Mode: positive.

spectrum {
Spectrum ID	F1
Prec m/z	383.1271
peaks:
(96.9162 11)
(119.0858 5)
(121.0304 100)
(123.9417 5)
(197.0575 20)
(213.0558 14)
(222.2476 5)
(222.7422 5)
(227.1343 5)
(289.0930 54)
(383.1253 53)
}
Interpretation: Small ions: 119.0858 C9H11+. Formula candidates: C17H23N2O6S+, score 0.10. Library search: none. RT = 7 s

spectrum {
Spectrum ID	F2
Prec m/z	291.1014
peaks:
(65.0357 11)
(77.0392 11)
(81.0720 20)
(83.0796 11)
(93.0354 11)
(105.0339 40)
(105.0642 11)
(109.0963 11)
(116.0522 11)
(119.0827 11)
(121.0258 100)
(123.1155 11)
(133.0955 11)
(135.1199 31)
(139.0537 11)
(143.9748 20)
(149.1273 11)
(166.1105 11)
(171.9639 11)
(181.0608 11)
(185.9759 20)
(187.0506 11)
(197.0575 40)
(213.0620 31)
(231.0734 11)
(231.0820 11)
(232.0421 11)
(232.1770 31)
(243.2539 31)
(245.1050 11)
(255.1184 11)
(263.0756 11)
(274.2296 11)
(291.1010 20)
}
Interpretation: Tentative composition C19H15O3+. Some main peaks are unassigned, so the spectrum may be mixed. RT = 9 s

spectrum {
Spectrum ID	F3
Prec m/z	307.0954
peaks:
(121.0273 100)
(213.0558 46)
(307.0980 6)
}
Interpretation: Likely formula C19H14O4 ([M+H]+, ion C19H15O4+). RT = 12 s.
Possible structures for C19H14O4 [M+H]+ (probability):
  0.12 O=C(c1ccc(O)cc1)c1ccc(O)cc1-c1ccc(O)cc1
  0.88 something else
Fragment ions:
  307.0980 = C19H15O4+ precursor
  213.0558 = C13H9O3+ (loss of C6H6O)
  121.0273 = C7H5O2+ (loss of C12H10O2)

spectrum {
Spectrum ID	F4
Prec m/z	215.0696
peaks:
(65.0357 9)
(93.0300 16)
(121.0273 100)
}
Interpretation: Tentative composition C13H11O3+. The call may need more than this one scan. RT = 15 s.
Possible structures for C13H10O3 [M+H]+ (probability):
  0.28 phenyl (E)-3-(furan-2-yl)prop-2-enoate, O=C(C=Cc1ccco1)Oc1ccccc1
  0.08 Phenyl salicylate, O=C(Oc1ccccc1)c1ccccc1O
  0.64 something else
Fragment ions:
  121.0273 = C7H5O2+ (loss of C6H6O)

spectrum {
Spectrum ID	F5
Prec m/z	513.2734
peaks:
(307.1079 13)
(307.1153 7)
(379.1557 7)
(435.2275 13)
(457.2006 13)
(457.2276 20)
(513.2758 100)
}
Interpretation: Composition C28H43NaO5P+; not identified further. This ion alone may not settle the call. RT = 21 s

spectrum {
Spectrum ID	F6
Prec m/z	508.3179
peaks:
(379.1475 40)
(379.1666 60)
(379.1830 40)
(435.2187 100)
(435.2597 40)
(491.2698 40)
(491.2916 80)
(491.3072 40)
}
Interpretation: Composition C28H47NO5P+; not identified further. This ion alone may not settle the call. RT = 21 s

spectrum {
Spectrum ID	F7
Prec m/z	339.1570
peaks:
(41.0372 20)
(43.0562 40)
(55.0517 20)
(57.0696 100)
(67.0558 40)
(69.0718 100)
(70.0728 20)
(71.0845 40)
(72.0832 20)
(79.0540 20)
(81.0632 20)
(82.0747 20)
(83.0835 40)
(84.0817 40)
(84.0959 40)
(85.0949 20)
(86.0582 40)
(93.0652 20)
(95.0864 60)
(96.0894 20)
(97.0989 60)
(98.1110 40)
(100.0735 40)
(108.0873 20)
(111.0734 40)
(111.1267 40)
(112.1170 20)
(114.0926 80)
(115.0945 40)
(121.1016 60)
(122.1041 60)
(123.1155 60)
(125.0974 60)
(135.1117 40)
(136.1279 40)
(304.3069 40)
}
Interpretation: Small ions: 135.1117 C5H15N2O2+, 125.0974 C8H13O+, 121.1016 C9H13+, 114.0926 C6H12NO+, 95.0864 C7H11+, 84.0817 C5H10N+, 79.0540 C6H7+, 71.0845 C5H11+, 57.0696 C4H9+, 41.0372 C3H5+. Formula: undetermined. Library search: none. The spectrum may be mixed. RT = 24 s

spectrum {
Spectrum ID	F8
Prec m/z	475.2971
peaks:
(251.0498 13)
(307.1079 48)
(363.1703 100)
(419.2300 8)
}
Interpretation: [M+H]+ of C28H43O4P; best candidate, uncertain: bis(2,4-ditert-butylphenyl) hydrogen phosphate, CC(C)(C)c1ccc(OP(=O)(O)Oc2ccc(C(C)(C)C)cc2C(C)(C)C)c(C(C)(C)C)c1. RT = 24 s.
Possible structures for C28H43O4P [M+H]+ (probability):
  0.59 bis(2,4-ditert-butylphenyl) hydrogen phosphate, CC(C)(C)c1ccc(OP(=O)(O)Oc2ccc(C(C)(C)C)cc2C(C)(C)C)c(C(C)(C)C)c1
  0.41 something else
Fragment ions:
  363.1703 = C20H28O4P+ (loss of C8H16)
  307.1079 = C16H20O4P+ (loss of C12H24)

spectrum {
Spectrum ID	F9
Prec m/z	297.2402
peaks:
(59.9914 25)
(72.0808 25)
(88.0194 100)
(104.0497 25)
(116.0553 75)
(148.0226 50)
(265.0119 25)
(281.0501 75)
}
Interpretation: Small ions: 72.0808 C4H10N+. Formula: undetermined. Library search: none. RT = 24 s

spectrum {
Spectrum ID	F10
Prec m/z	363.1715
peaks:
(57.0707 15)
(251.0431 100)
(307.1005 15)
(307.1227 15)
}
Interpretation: Composition C20H28O4P+; not identified further. A better scan would help confirm this. Some main peaks are unassigned, so the spectrum may be mixed. RT = 24 s

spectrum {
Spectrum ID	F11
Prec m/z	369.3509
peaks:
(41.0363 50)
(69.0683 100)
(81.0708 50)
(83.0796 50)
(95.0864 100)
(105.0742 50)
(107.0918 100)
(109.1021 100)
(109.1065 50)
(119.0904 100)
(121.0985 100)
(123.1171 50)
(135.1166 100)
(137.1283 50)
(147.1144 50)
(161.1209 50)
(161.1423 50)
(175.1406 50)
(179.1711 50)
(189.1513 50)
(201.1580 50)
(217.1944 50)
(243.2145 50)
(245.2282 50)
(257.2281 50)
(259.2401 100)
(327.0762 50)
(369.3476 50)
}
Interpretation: Tentative composition C27H45+. Possibly formed in the source. RT = 24 s

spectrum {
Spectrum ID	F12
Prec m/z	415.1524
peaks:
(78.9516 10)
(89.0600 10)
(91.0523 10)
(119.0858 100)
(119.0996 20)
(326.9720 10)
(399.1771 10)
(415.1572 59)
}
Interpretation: Small ions: 119.0858 C9H11+, 89.0600 C4H9O2+. Formula candidates: C19H28O8P+, score 0.25. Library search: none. The spectrum may be mixed. RT = 24 s

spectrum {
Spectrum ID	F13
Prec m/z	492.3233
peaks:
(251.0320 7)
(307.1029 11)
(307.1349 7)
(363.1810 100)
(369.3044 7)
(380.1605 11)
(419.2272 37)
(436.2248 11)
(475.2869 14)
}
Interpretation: Tentative composition C28H47NO4P+. A better scan would help confirm this. Some main peaks are unassigned, so the spectrum may be mixed. RT = 24 s

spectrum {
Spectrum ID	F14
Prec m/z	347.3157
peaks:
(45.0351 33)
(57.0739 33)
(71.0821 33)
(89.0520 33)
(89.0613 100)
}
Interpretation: Tentative composition C20H43O4+. Some main peaks are unassigned, so the spectrum may be mixed. RT = 25 s

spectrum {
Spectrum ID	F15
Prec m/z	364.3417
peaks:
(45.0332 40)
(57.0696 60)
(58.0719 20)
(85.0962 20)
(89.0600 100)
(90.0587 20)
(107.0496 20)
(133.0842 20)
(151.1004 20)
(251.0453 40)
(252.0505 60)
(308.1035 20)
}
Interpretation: Tentative composition C20H46NO4+. This ion alone may not settle the call. RT = 25 s

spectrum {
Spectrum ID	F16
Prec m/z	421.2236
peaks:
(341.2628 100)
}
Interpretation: [M+Na]+ of C18H38O7S; a weak lead is 2-[2-(2-dodecoxyethoxy)ethoxy]ethyl hydrogen sulfate, CCCCCCCCCCCCOCCOCCOCCOS(=O)(=O)O or something close to it. This ion alone may not settle the call. RT = 25 s.
Fragment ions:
  341.2628 = C18H38NaO4+ (loss of SO3)

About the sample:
Sample origin: Homo sapiens
Mass spectrometer: ABI Sciex 6600 TripleTOF
Genotype: circLARP2 knockout
Material: Cultured cells
Strain: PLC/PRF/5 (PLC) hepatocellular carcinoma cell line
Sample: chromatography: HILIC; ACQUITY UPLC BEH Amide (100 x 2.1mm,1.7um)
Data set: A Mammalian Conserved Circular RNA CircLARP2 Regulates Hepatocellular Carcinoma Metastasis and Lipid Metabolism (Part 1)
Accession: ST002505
